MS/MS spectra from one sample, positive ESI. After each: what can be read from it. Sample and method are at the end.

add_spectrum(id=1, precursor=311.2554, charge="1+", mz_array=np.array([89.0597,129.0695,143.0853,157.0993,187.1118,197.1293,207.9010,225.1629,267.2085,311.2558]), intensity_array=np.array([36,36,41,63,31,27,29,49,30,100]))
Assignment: Small ions: 89.0597 C4H9O2+. Possible markers: 89.0597 (polyethylene glycol unit). It comes off at 8.2 min.

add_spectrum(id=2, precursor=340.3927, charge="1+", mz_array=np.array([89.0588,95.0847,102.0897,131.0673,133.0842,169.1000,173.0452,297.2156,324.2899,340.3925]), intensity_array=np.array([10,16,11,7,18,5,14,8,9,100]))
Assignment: Ion formula C23H50N+; adduct and structure open. A better scan would help confirm this. It comes off at 8.2 min.

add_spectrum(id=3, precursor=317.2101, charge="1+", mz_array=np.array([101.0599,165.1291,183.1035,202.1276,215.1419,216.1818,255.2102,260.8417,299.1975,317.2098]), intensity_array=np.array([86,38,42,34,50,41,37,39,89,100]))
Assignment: Best ion formula, uncertain: C20H29O3+. It comes off at 8.4 min.

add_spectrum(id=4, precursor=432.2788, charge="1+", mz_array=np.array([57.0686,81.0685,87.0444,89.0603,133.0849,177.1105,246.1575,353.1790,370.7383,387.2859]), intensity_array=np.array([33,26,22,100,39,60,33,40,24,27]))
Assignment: Best ion formula, uncertain: C18H42NO10+. A better scan would help confirm this. It comes off at 8.4 min.

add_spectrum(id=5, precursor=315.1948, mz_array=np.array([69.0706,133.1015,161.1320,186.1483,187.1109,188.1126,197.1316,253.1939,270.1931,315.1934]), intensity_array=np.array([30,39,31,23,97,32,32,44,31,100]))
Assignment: Best ion formula, uncertain: C20H27O3+. (p = 0.85). It comes off at 8.4 min.
Candidates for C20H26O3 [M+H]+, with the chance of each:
0.31 CC(C)c1ccc2c(c1)C(=O)CC1C(C)(C(=O)O)CCCC21C
0.07 COC(=O)C1(C)CCCC2(C)c3cc(C(C)=O)ccc3CCC12
0.03 Taxodione, CC(C)C1=CC2=CC(=O)C3C(C)(C)CCCC3(C)C2=C(O)C1=O
0.59 something else
Peak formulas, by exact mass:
315.1934 = C20H27O3+ (precursor)
253.1939 = C19H25+
197.1316 = C15H17+
187.1109 = C13H15O+
161.1320 = C12H17+
133.1015 = C10H13+
69.0706 = C5H9+

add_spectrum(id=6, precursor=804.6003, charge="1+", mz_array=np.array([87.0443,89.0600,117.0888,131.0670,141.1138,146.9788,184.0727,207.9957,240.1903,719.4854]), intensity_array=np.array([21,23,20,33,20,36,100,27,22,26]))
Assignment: Small ions: 89.0600 C4H9O2+, 87.0443 C4H7O2+. Possible markers: 89.0600 (polyethylene glycol unit). It comes off at 8.4 min.

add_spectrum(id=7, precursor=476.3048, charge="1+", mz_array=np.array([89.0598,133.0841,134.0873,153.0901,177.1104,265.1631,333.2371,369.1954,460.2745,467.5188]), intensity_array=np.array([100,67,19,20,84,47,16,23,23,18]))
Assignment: Best ion formula, uncertain: C20H46NO11+. It comes off at 8.5 min.

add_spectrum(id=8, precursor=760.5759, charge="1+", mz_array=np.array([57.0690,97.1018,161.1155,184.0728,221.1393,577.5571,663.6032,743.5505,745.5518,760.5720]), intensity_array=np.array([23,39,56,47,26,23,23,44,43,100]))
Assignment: Losses from the precursor: NH3 to 743.5505. Small ions: 97.1018 C7H13+, 57.0690 C4H9+. It comes off at 8.5 min.

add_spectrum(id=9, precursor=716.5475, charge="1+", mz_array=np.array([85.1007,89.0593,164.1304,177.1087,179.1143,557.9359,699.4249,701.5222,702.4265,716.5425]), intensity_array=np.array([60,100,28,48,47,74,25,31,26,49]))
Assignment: Best ion formula, uncertain: C36H78NO12+. A better scan would help confirm this. It comes off at 8.5 min.

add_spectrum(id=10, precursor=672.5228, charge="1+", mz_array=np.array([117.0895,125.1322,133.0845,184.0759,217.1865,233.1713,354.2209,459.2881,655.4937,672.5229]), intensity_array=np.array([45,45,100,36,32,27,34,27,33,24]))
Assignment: Losses from the precursor: NH3 to 655.4937. Small ions: 125.1322 C9H17+. It comes off at 8.5 min.

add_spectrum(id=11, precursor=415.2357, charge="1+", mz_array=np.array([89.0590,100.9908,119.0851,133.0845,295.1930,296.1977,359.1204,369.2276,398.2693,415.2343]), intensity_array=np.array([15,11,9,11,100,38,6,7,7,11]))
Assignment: Small ions: 119.0851 C9H11+, 89.0590 C4H9O2+. It comes off at 8.6 min.

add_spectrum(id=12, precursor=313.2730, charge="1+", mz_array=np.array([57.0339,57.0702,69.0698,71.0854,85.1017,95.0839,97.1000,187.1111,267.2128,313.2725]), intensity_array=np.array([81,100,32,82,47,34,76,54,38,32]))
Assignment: Ion formula C19H37O3+; adduct and structure open. A better scan would help confirm this. (p = 0.97). It comes off at 8.6 min.
Peak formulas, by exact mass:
313.2725 = C19H37O3+ (precursor)
85.1017 = C6H13+
71.0854 = C5H11+
69.0698 = C5H9+
57.0702 = C4H9+
57.0339 = C3H5O+

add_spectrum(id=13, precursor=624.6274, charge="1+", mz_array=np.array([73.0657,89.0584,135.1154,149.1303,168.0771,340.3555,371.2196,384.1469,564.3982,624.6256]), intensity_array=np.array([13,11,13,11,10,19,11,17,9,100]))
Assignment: Best ion formula, uncertain: C40H82NO3+. A better scan would help confirm this. It comes off at 8.7 min.

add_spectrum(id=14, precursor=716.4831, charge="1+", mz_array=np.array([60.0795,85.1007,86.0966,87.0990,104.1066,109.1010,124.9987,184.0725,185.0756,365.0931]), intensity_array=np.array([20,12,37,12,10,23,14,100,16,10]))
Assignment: Small ions: 109.1010 C8H13+, 104.1066 C5H14NO+, 86.0966 C5H12N+, 85.1007 C6H13+. It comes off at 8.7 min.

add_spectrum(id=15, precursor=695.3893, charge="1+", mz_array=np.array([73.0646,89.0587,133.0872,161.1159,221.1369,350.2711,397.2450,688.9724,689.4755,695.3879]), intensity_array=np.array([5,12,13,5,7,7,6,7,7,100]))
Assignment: Small ions: 89.0587 C4H9O2+. Possible markers: 89.0587 (polyethylene glycol unit). It comes off at 8.9 min.

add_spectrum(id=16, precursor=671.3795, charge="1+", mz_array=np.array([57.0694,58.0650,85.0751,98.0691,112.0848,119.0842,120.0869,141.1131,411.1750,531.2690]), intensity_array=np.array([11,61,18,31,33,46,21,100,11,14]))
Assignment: Small ions: 85.0751 C4H9N2+, 58.0650 C3H8N+, 57.0694 C4H9+. It comes off at 9.0 min.

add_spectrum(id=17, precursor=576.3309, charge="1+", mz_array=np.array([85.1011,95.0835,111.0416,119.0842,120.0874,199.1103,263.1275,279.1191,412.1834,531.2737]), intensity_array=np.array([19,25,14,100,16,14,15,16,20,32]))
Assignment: Losses from the precursor: C2H7N to 531.2737. Small ions: 85.1011 C6H13+. It comes off at 9.0 min.

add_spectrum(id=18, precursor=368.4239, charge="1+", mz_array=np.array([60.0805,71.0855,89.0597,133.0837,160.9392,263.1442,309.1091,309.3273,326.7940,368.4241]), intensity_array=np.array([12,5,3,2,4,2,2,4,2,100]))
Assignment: Ion formula C25H54N+; adduct and structure open. A better scan would help confirm this. It comes off at 9.0 min.

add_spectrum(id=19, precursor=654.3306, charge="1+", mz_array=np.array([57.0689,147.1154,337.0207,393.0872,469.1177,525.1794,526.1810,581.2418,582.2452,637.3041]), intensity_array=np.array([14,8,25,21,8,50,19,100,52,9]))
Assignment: Best ion formula, uncertain: C33H54NO8P2+. A better scan would help confirm this. (p = 0.73). It comes off at 9.2 min.
Candidates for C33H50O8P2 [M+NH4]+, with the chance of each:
0.26 CC(C)(C)c1ccc(OP2(=O)OCC3(CO2)COP(=O)(Oc2ccc(C(C)(C)C)cc2C(C)(C)C)OC3)c(C(C)(C)C)c1
0.74 something else
Peak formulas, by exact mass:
637.3041 = C33H51O8P2+
581.2418 = C29H43O8P2+
525.1794 = C25H35O8P2+
469.1177 = C21H27O8P2+
393.0872 = C15H23O8P2+
57.0689 = C4H9+

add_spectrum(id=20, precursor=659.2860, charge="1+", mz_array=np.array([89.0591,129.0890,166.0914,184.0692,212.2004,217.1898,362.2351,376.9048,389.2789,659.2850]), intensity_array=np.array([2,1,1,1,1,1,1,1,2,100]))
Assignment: Best ion formula, uncertain: C33H50NaO8P2+. This ion alone may not settle the call. (p = 0.73). It comes off at 9.2 min.

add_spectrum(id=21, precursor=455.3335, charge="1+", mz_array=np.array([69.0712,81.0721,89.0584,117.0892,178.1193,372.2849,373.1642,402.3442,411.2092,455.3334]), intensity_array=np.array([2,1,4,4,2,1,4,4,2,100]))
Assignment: Best ion formula, uncertain: C24H48NaO6+. A better scan would help confirm this. It comes off at 9.2 min.

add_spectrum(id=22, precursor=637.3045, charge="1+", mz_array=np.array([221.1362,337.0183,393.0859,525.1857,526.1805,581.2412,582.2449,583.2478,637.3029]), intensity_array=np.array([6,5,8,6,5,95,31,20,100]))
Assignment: Likely formula C33H50O8P2 ([M+H]+, ion C33H51O8P2+). A better scan would help confirm this. (p = 0.74). It comes off at 9.2 min.
Candidates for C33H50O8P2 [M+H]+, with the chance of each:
0.35 CC(C)(C)c1ccc(OP2(=O)OCC3(CO2)COP(=O)(Oc2ccc(C(C)(C)C)cc2C(C)(C)C)OC3)c(C(C)(C)C)c1
0.65 something else
Peak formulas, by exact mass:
637.3029 = C33H51O8P2+ (precursor)
581.2412 = C29H43O8P2+
393.0859 = C15H23O8P2+

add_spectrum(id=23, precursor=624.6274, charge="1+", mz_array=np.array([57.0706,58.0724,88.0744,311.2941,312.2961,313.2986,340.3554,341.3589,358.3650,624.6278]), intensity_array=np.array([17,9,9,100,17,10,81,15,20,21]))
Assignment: Best ion formula, uncertain: C40H82NO3+. A better scan would help confirm this. (p = 0.86). It comes off at 9.3 min.
Peak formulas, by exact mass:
624.6278 = C40H82NO3+ (precursor)
340.3554 = C22H46NO+
311.2941 = C20H39O2+
57.0706 = C4H9+

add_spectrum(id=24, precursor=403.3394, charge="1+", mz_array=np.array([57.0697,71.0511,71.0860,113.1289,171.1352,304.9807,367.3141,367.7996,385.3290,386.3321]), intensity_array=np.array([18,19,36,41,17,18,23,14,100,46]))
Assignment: Losses from the precursor: H2O to 385.3290. Small ions: 71.0860 C5H11+, 57.0697 C4H9+. It comes off at 9.4 min.

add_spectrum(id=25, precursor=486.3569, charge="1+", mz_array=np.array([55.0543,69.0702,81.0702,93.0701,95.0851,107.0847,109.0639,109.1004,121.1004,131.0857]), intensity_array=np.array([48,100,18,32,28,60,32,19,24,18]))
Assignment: Best ion formula, uncertain: C30H48NO4+. (p = 0.67). It comes off at 9.5 min.
Peak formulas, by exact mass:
131.0857 = C10H11+
121.1004 = C9H13+
109.1004 = C8H13+
109.0639 = C7H9O+
107.0847 = C8H11+
95.0851 = C7H11+
93.0701 = C7H9+
81.0702 = C6H9+
69.0702 = C5H9+
55.0543 = C4H7+

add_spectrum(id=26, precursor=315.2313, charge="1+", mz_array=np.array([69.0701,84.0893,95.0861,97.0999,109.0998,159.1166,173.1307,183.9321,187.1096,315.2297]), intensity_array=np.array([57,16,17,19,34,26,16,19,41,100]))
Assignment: Ion formula C21H31O2+; adduct and structure open. It comes off at 9.6 min.

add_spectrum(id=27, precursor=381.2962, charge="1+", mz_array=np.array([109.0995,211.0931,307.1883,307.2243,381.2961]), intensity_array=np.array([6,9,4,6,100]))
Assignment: Probably MG 18:0, C21H42O4, as [M+Na]+. This ion alone may not settle the call. (p = 0.89). It comes off at 9.7 min.
Peak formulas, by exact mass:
381.2961 = C21H42NaO4+ (precursor)
307.2243 = C17H32NaO3+
211.0931 = C9H16NaO4+

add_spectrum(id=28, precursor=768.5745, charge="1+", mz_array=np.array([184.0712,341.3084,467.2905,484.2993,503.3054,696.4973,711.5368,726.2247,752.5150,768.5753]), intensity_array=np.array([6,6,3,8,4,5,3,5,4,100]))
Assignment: Best ion formula, uncertain: C40H83NO10P+. It comes off at 9.7 min.

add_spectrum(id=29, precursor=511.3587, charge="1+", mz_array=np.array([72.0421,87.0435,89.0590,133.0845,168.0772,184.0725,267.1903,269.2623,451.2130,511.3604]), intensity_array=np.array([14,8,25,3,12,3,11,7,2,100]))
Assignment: Small ions: 89.0590 C4H9O2+, 87.0435 C4H7O2+. Possible markers: 89.0590 (polyethylene glycol unit). It comes off at 9.9 min.

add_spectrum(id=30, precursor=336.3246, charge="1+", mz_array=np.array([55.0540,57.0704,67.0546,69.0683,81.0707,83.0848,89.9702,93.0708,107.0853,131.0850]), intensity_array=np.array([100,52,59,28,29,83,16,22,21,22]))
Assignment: Best ion formula, uncertain: C22H42NO+. (p = 0.69). It comes off at 9.9 min.
Peak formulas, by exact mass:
131.0850 = C10H11+
107.0853 = C8H11+
83.0848 = C6H11+
81.0707 = C6H9+
67.0546 = C5H7+
57.0704 = C4H9+
55.0540 = C4H7+

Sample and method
Source: Tolypocladium inflatum
Acquired on: 6545 Q-TOF LC/MS
Preparation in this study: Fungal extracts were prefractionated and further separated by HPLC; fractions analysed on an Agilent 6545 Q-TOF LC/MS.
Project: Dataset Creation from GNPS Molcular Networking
